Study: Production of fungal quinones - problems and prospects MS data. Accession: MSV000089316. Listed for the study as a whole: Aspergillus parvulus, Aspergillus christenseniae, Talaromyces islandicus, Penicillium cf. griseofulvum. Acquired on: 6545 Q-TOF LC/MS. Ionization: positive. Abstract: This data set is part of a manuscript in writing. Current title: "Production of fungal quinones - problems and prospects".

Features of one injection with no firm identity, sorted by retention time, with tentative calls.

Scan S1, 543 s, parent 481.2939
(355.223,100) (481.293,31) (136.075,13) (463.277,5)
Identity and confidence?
C28H42NaO5+; most likely C28H42O5 as [M+Na]+. No structure assigned. Likely class: Prenol lipids. A better scan would help confirm this.
Annotated peaks: 463.277 C28H40NaO4+ (H2O lost); 481.293 C28H42NaO5+ precursor
Structure candidates for C28H42O5 [M+Na]+, most likely first: Chaxine B, CC(C)C(C)C=CC(C)C1CCC2C(=CC(=O)OC3(C)CCC(O)CC3=O)C(=O)CCC21C: 29%; CC(C)C(C)C=CC(C)C1CCC2C(=CC(=O)OC3CCC(C)(O)C(=O)C3)C(=O)CCC21C: 4%; something else: 67%

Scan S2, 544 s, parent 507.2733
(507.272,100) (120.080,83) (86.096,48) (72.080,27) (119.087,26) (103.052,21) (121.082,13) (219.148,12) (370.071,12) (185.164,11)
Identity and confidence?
Fragments with one fitting formula: 120.080 C8H10N+, 86.096 C5H12N+, 72.080 C4H10N+. Often a marker: 120.080 (phenylalanine immonium), 86.096 (leucine or isoleucine immonium); isomers are possible.

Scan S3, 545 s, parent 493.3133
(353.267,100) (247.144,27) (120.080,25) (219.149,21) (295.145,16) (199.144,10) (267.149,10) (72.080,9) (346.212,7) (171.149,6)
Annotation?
Fragments with one fitting formula: 120.080 C8H10N+, 72.080 C4H10N+. Often a marker: 120.080 (phenylalanine immonium); isomers are possible.

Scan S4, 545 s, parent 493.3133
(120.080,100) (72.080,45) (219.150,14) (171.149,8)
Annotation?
Fragments with one fitting formula: 120.080 C8H10N+, 72.080 C4H10N+. Often a marker: 120.080 (phenylalanine immonium); isomers are possible.

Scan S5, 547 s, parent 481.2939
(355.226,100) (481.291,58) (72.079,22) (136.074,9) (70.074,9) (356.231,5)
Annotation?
C28H42NaO5+; most likely C28H42O5 as [M+Na]+. No structure assigned. Likely class: Prenol lipids. A better scan would help confirm this.
Structure candidates for C28H42O5 [M+Na]+, most likely first: Chaxine B, CC(C)C(C)C=CC(C)C1CCC2C(=CC(=O)OC3(C)CCC(O)CC3=O)C(=O)CCC21C: 29%; CC(C)C(C)C=CC(C)C1CCC2C(=CC(=O)OC3CCC(C)(O)C(=O)C3)C(=O)CCC21C: 4%; something else: 67%

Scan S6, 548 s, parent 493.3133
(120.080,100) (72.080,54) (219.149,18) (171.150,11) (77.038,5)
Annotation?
Fragments with one fitting formula: 77.038 C6H5+, 72.080 C4H10N+. Tentative formulas, best first: C23H45N2O9+ 0.13.

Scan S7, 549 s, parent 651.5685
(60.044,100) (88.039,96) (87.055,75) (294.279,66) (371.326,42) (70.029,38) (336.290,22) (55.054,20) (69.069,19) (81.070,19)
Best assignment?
Fragments with one fitting formula: 88.039 C3H6NO2+, 87.055 C3H7N2O+, 81.070 C6H9+, 70.029 C3H4NO+, 69.069 C5H9+, 60.044 C2H6NO+, 55.054 C4H7+. Tentative formulas, best first: C39H75N2O5+ 0.16.

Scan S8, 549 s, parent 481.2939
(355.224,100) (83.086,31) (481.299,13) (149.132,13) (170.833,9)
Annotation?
C28H42NaO5+; most likely C28H42O5 as [M+Na]+. No structure assigned. A better scan would help confirm this.
Annotated peaks: 83.086 C6H11+; 149.132 C11H17+
Structure candidates for C28H42O5 [M+Na]+, most likely first: Chaxine B, CC(C)C(C)C=CC(C)C1CCC2C(=CC(=O)OC3(C)CCC(O)CC3=O)C(=O)CCC21C: 29%; something else: 71%
